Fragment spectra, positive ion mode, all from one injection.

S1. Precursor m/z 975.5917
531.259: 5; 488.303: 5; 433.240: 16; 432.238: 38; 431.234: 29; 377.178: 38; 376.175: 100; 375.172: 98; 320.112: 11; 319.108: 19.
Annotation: Ion formula probably C58H87O8P2+. The selected precursor is its M+2 isotope peak. RT = 6.1 min

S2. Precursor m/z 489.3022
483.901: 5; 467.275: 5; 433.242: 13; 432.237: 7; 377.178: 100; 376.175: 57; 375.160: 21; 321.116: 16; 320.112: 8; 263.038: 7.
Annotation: Ion formula probably C29H44O4P+. The selected precursor is its M+2 isotope peak. RT = 6.2 min

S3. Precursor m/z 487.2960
431.234: 14 (C25H36O4P+ (C4H8 lost)); 375.172: 100 (C21H28O4P+ (C8H16 lost)); 319.109: 20 (C17H20O4P+ (C12H24 lost)).
Annotation: Tentatively CC(C)(C)c1cc2c(c(C(C)(C)C)c1)OP(=O)(O)Oc1c(cc(C(C)(C)C)cc1C(C)(C)C)C2 (C29H43O4P, [M+H]+). Class: Organic phosphoric acids and derivatives. RT = 6.2 min.
Candidates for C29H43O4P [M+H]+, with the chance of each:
54% CC(C)(C)c1cc2c(c(C(C)(C)C)c1)OP(=O)(O)Oc1c(cc(C(C)(C)C)cc1C(C)(C)C)C2
4% CC(C)(C)c1ccc2c(C(C)(C)C)c1Cc1c(C(C)(C)C)ccc(c1C(C)(C)C)OP(=O)(O)O2
4% COP1(=O)Oc2c(cc(C(C)(C)C)cc2C(C)(C)C)-c2cc(C(C)(C)C)cc(C(C)(C)C)c2O1
4% CC(C)(C)c1cc2c(c(C(C)(C)C)c1)Cc1c(cc(C(C)(C)C)cc1C(C)(C)C)OP(=O)(O)O2
34% something else

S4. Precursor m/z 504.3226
487.297: 18 (C29H44O4P+ (NH3 lost)); 431.234: 65 (C25H36O4P+ (C4H11N lost)); 375.172: 100 (C21H28O4P+ (C8H19N lost)); 319.109: 7 (C17H20O4P+ (C12H27N lost)).
Annotation: Ion formula probably C29H47NO4P+. RT = 6.2 min.
Candidates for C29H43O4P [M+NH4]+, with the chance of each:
47% CC(C)(C)c1cc2c(c(C(C)(C)C)c1)OP(=O)(O)Oc1c(cc(C(C)(C)C)cc1C(C)(C)C)C2
53% something else

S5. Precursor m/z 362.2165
141.091: 16 (C8H13O2+); 131.071: 24 (C6H11O3+); 123.081: 25 (C8H11O+); 121.102: 16 (C9H13+); 115.075: 34 (C6H11O2+); 113.060: 49 (C6H9O2+); 111.080: 27 (C7H11O+); 101.059: 33 (C5H9O2+); 99.044: 100 (C5H7O2+); 97.064: 72 (C6H9O+).
Annotation: Ion C17H32NO7+, likely [M+NH4]+ of C17H28O7; structure open. RT = 6.3 min

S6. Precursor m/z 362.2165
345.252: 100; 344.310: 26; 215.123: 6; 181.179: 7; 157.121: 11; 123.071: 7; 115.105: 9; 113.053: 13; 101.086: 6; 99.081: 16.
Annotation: Composition C17H32NO7+; not identified further. A better scan would help confirm this. Some main peaks are unassigned, so the spectrum may be mixed. RT = 6.3 min

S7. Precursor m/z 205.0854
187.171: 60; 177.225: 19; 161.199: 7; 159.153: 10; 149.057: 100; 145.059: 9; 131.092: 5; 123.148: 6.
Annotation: Ion formula probably C12H13O3+. A better scan would help confirm this. Some main peaks are unassigned, so the spectrum may be mixed. RT = 6.3 min

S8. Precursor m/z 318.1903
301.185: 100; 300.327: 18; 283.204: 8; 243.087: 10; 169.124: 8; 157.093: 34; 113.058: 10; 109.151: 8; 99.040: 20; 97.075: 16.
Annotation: Composition C15H28NO6+; not identified further. A better scan would help confirm this. Some main peaks are unassigned, so the spectrum may be mixed. RT = 6.4 min

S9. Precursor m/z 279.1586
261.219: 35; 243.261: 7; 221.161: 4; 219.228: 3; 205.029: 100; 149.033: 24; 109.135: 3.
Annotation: Composition C16H23O4+; not identified further. A better scan would help confirm this. Some main peaks are unassigned, so the spectrum may be mixed. RT = 6.4 min

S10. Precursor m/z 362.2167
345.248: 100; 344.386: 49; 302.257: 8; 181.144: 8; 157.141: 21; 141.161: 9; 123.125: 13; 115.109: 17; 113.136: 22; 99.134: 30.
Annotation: Composition C17H32NO7+; not identified further. A better scan would help confirm this. Some main peaks are unassigned, so the spectrum may be mixed. RT = 6.4 min

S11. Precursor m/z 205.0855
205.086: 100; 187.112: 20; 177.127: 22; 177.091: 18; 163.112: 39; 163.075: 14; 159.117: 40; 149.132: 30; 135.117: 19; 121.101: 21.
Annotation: Composition C12H13O3+; not identified further. A better scan would help confirm this. RT = 6.5 min

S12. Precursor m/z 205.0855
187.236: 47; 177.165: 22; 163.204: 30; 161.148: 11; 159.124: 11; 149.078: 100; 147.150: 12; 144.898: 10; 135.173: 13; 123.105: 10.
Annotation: Composition C12H13O3+; not identified further. A better scan would help confirm this. Some main peaks are unassigned, so the spectrum may be mixed. RT = 6.5 min

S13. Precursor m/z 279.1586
279.158: 39 (C16H23O4+ (precursor)); 261.222: 11; 261.147: 6 (C16H21O3+ (H2O lost)); 193.160: 6; 149.023: 100 (C8H5O3+ (C8H18O lost)); 139.112: 6 (C9H15O+ (C7H8O3 lost)); 137.096: 15 (C9H13O+ (C7H10O3 lost)); 123.081: 7 (C8H11O+ (C8H12O3 lost)); 121.101: 6 (C9H13+ (C7H10O4 lost)); 109.101: 8 (C8H13+ (C8H10O4 lost)).
Annotation: Ion C16H23O4+, likely [M+H]+ of C16H22O4; structure open. Class: Benzene and substituted derivatives. RT = 6.6 min.
Candidates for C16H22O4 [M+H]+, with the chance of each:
30% Dibutyl phthalate, CCCCOC(=O)c1ccccc1C(=O)OCCCC
5% Diisobutyl phthalate, CC(C)COC(=O)c1ccccc1C(=O)OCC(C)C
5% MEHP, CCCCC(CC)COC(=O)c1ccccc1C(=O)O
5% Octyl hydrogen phthalate, CCCCCCCCOC(=O)c1ccccc1C(=O)O
55% something else

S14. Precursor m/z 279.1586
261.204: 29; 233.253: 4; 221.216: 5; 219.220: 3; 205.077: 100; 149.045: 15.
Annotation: Composition C16H23O4+; not identified further. A better scan would help confirm this. Some main peaks are unassigned, so the spectrum may be mixed. RT = 6.6 min

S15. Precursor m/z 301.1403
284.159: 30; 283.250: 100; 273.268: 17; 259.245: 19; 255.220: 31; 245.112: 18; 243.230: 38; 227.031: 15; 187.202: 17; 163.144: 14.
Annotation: Ion formula probably C16H22NaO4+. A better scan would help confirm this. Some main peaks are unassigned, so the spectrum may be mixed. RT = 6.6 min

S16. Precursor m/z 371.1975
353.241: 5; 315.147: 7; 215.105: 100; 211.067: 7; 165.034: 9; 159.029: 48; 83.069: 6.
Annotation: Small ions: 159.029 C6H7O5+. Candidate ion formulas, none certain: C19H32O5P+ (score 0.10, explains 62%). RT = 6.6 min

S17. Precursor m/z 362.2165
157.085: 21 (C8H13O3+); 137.095: 21; 123.081: 28 (C8H11O+); 115.075: 35 (C6H11O2+); 113.059: 39 (C6H9O2+); 111.080: 34 (C7H11O+); 101.059: 34 (C5H9O2+); 99.044: 100 (C5H7O2+); 97.065: 82 (C6H9O+); 95.086: 18 (C7H11+).
Annotation: Ion C17H32NO7+, likely [M+NH4]+ of C17H28O7; structure open. RT = 6.6 min

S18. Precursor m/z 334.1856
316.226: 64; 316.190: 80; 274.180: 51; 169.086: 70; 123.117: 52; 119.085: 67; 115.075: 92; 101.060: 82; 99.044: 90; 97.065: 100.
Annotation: Small ions: 123.117 C9H15+, 119.085 C9H11+, 115.075 C6H11O2+, 101.060 C5H9O2+, 97.065 C6H9O+. Candidate ion formulas, none certain: C15H28NO7+ (score 0.28, explains 61%). RT = 6.6 min

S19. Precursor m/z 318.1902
157.086: 41 (C8H13O3+ (C7H15NO3 lost)); 141.091: 7 (C8H13O2+ (C7H15NO4 lost)); 137.096: 7 (C9H13O+ (C6H15NO5 lost)); 123.080: 10 (C8H11O+ (C7H17NO5 lost)); 119.085: 11 (C9H11+ (C6H17NO6 lost)); 115.075: 34 (C6H11O2+); 113.060: 11 (C6H9O2+); 101.060: 14 (C5H9O2+); 99.044: 100 (C5H7O2+); 97.064: 45 (C6H9O+).
Annotation: Ion C15H28NO6+, likely [M+NH4]+ of C15H24O6; structure open. RT = 6.6 min.
Candidates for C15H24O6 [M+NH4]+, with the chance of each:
11% CC=COC1C(C2COC(C)(C)O2)OC2OC(C)(C)OC21
89% something else

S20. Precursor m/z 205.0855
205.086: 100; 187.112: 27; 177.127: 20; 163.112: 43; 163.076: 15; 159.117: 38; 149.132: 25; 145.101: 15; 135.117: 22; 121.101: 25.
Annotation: Ion formula probably C12H13O3+. A better scan would help confirm this. RT = 6.7 min

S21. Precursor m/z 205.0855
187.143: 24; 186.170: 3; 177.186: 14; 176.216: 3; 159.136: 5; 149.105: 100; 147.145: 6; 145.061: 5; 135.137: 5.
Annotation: Ion formula probably C12H13O3+. A better scan would help confirm this. Some main peaks are unassigned, so the spectrum may be mixed. RT = 6.7 min

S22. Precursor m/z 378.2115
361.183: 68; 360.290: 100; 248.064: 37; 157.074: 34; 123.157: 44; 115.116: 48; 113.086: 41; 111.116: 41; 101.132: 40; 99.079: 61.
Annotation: Ion formula probably C17H32NO8+. A better scan would help confirm this. Some main peaks are unassigned, so the spectrum may be mixed. RT = 6.8 min

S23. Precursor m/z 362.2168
157.086: 24 (C8H13O3+); 131.071: 20 (C6H11O3+); 123.080: 28 (C8H11O+); 115.076: 33 (C6H11O2+); 113.060: 47 (C6H9O2+); 111.080: 23 (C7H11O+); 101.060: 37 (C5H9O2+); 99.044: 100 (C5H7O2+); 97.065: 72 (C6H9O+); 95.085: 22 (C7H11+).
Annotation: Ion C17H32NO7+, likely [M+NH4]+ of C17H28O7; structure open. RT = 6.8 min

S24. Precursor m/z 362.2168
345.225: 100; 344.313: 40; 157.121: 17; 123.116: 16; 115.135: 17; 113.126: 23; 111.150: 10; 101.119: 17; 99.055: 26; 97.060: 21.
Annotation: Composition C17H32NO7+; not identified further. A better scan would help confirm this. Some main peaks are unassigned, so the spectrum may be mixed. RT = 6.8 min

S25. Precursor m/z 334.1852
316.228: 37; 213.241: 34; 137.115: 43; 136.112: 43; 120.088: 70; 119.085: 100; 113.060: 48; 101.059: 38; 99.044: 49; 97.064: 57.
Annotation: Small ions: 136.112 C9H14N+, 119.085 C9H11+, 113.060 C6H9O2+, 97.064 C6H9O+. RT = 6.8 min

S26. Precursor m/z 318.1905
169.086: 7 (C9H13O3+ (C6H15NO3 lost)); 157.086: 39 (C8H13O3+ (C7H15NO3 lost)); 145.050: 7 (C6H9O4+ (C9H19NO2 lost)); 123.080: 9 (C8H11O+ (C7H17NO5 lost)); 115.075: 42 (C6H11O2+); 113.059: 9 (C6H9O2+); 101.060: 16 (C5H9O2+); 99.044: 100 (C5H7O2+); 97.065: 48 (C6H9O+); 95.085: 9 (C7H11+).
Annotation: Ion C15H28NO6+, likely [M+NH4]+ of C15H24O6; structure open. RT = 6.8 min.
Candidates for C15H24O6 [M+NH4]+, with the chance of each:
11% CC=COC1C(C2COC(C)(C)O2)OC2OC(C)(C)OC21
89% something else

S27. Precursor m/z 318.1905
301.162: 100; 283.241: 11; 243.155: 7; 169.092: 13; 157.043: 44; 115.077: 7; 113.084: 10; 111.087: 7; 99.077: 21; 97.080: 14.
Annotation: Composition C15H28NO6+; not identified further. A better scan would help confirm this. RT = 6.8 min

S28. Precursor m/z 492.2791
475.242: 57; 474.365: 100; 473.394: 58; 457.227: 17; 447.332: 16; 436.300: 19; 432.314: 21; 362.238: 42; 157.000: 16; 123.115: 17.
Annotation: Composition C23H42NO10+; not identified further. A better scan would help confirm this. Some main peaks are unassigned, so the spectrum may be mixed. RT = 6.8 min

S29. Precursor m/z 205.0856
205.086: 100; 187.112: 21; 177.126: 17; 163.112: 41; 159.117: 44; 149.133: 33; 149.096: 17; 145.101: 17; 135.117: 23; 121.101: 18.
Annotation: Ion formula probably C12H13O3+. A better scan would help confirm this. RT = 6.9 min

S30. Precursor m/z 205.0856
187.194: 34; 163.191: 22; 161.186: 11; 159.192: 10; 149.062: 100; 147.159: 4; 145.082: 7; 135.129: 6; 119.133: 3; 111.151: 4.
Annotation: Ion formula probably C12H13O3+. A better scan would help confirm this. Some main peaks are unassigned, so the spectrum may be mixed. RT = 6.9 min

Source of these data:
Source: Homo sapiens
Instrument: LTQ Orbitrap Velos
Material: hepatocarcinoma cell line cells
Time: 0 h
Treatment: Ebola virus infection
Extract: chloroform/methanol lipid phase (MPLEx)
Method: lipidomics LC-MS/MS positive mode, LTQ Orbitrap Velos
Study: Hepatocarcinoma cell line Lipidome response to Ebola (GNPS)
